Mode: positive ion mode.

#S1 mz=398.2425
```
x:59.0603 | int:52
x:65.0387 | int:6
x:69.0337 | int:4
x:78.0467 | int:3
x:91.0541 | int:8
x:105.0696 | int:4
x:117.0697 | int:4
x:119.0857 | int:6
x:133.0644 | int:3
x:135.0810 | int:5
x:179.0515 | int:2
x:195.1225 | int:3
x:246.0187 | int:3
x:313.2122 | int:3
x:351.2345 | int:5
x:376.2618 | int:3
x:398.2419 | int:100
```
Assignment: Low-mass fragments fit 135.0810 C9H11O+, 119.0857 C9H11+, 117.0697 C9H9+, 105.0696 C8H9+, 91.0541 C7H7+, 69.0337 C4H5O+, 65.0387 C5H5+, 59.0603 C2H7N2+. No formula scored well. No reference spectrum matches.

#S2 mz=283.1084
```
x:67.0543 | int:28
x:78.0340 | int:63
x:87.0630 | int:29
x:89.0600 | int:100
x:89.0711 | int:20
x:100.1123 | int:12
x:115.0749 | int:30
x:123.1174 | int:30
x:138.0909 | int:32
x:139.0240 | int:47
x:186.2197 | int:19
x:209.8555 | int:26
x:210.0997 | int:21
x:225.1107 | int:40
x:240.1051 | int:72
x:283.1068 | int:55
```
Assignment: Low-mass fragments fit 123.1174 C9H15+, 100.1123 C6H14N+, 89.0711 C3H9N2O+, 89.0600 C4H9O2+, 78.0340 C5H4N+, 67.0543 C5H7+. Possible markers: 89.0600 (polyethylene glycol unit). No formula scored well. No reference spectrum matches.

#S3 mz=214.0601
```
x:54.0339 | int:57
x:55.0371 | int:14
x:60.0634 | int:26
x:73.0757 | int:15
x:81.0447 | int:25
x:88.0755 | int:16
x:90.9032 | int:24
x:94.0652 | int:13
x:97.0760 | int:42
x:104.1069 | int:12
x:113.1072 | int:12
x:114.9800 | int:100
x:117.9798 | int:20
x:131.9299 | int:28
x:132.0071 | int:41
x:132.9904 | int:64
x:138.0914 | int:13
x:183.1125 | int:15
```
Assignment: Low-mass fragments fit 94.0652 C6H8N+, 81.0447 C4H5N2+, 73.0757 C3H9N2+, 54.0339 C3H4N+. No formula scored well. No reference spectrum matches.

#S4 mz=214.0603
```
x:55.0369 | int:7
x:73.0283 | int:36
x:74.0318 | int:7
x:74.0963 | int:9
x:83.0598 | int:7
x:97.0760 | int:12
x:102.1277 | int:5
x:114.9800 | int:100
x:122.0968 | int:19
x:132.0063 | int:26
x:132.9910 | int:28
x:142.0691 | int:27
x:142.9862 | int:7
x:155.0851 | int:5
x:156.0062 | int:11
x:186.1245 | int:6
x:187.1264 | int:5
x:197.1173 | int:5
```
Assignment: Low-mass fragments fit 73.0283 C3H5O2+. No formula scored well. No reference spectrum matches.

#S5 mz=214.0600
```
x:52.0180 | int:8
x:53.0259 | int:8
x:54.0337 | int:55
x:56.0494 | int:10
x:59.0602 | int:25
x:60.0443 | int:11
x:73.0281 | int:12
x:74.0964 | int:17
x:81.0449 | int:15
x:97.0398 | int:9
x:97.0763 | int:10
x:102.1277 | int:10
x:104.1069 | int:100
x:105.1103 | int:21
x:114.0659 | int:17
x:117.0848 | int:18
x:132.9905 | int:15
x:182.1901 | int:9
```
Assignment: Low-mass fragments fit 97.0398 C4H5N2O+, 81.0449 C4H5N2+, 73.0281 C3H5O2+, 60.0443 C2H6NO+, 59.0602 C2H7N2+, 56.0494 C3H6N+, 54.0337 C3H4N+, 52.0180 C3H2N+. No formula scored well. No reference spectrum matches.

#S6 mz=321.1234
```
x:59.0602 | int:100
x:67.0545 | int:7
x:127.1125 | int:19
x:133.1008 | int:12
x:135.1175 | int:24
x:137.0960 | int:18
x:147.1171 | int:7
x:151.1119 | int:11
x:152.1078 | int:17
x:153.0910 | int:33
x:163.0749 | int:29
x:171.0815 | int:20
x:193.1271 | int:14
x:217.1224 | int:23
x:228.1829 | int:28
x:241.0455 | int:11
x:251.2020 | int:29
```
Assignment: Low-mass fragments fit 151.1119 C10H15O+, 147.1171 C11H15+, 137.0960 C9H13O+, 135.1175 C10H15+, 133.1008 C10H13+, 67.0545 C5H7+, 59.0602 C2H7N2+. Tentative formulas, best first: C19H17N2O3+ 0.44. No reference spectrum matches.

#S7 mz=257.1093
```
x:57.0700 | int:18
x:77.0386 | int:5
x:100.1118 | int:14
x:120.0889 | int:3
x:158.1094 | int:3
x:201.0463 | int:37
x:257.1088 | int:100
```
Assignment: Neutral losses: C4H8 to 201.0463. Low-mass fragments fit 100.1118 C6H14N+, 77.0386 C6H5+, 57.0700 C4H9+. Tentative formulas, best first: C15H14FN2O+ 0.11. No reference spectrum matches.

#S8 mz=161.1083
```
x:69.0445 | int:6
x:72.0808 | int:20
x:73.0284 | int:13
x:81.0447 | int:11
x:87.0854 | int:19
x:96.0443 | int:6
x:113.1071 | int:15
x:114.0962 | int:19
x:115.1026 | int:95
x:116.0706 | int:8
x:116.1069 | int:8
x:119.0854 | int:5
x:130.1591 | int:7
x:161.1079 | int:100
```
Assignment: Neutral losses: CH2O2 to 115.1026. Low-mass fragments fit 81.0447 C4H5N2+, 69.0445 C3H5N2+. No formula scored well. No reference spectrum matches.

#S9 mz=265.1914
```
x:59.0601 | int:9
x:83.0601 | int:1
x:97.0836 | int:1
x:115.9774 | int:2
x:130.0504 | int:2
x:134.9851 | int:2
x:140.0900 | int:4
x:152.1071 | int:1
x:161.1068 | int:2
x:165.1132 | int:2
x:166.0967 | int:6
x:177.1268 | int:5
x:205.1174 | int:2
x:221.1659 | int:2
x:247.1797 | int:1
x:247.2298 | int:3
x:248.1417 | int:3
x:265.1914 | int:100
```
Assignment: Ion formula C15H25N2O2+; adduct and structure open.

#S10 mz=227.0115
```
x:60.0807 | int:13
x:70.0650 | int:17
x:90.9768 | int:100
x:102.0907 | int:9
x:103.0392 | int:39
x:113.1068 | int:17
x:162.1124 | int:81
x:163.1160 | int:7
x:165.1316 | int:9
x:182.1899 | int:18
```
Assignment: No formula scored well. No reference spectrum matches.

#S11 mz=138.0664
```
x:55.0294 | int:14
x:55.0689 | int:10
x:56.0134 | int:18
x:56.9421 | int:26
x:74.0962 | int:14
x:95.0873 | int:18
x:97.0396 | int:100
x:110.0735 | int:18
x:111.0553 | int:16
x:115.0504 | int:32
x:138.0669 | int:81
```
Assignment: Tentative composition C6H8N3O+. Estimated probability 0.86.
Peak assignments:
138.0669 C6H8N3O+ (precursor)
111.0553 C5H7N2O+ loss of HCN
97.0396 C4H5N2O+ loss of C2H3N
56.0134 C2H2NO+ loss of C4H6N2
55.0294 C2H3N2+ loss of C4H5NO

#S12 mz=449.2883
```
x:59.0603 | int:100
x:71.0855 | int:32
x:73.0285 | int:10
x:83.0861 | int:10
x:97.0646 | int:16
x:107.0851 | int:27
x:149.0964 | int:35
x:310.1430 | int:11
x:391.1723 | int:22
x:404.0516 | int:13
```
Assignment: Low-mass fragments fit 149.0964 C10H13O+, 107.0851 C8H11+, 97.0646 C6H9O+, 83.0861 C6H11+, 73.0285 C3H5O2+, 71.0855 C5H11+, 59.0603 C2H7N2+. No formula scored well. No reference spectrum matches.

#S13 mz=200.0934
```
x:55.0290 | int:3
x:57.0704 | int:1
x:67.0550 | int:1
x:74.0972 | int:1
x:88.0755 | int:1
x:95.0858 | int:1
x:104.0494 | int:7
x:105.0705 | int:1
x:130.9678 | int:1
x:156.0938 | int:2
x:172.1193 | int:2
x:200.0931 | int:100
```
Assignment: Likely formula C10H9N5 ([M+H]+, ion C10H10N5+). Estimated probability 0.74.
Peak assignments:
200.0931 C10H10N5+ (precursor)
104.0494 C7H6N+ loss of C3H4N4
67.0550 C5H7+
55.0290 C2H3N2+

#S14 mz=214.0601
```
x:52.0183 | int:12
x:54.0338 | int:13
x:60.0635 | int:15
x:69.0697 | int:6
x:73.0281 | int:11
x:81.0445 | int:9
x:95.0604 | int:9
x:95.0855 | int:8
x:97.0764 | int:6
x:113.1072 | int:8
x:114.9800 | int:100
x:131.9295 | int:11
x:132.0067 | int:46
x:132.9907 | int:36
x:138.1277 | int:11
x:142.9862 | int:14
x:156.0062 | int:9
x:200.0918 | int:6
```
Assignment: Low-mass fragments fit 95.0604 C5H7N2+, 81.0445 C4H5N2+, 73.0281 C3H5O2+, 54.0338 C3H4N+, 52.0183 C3H2N+. No formula scored well. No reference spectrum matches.

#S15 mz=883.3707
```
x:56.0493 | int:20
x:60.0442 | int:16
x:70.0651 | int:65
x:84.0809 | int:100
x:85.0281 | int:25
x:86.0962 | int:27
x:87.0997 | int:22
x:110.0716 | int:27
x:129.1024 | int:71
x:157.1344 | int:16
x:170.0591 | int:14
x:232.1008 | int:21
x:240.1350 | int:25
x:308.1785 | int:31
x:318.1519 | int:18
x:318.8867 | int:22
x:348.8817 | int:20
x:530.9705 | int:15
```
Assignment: Low-mass fragments fit 129.1024 C6H13N2O+, 86.0962 C5H12N+, 85.0281 C4H5O2+, 84.0809 C5H10N+, 70.0651 C4H8N+, 60.0442 C2H6NO+, 56.0493 C3H6N+. Possible markers: 86.0962 (leucine or isoleucine immonium), 84.0809 (lysine or pipecolate immonium), 70.0651 (proline immonium). No formula scored well. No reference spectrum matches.
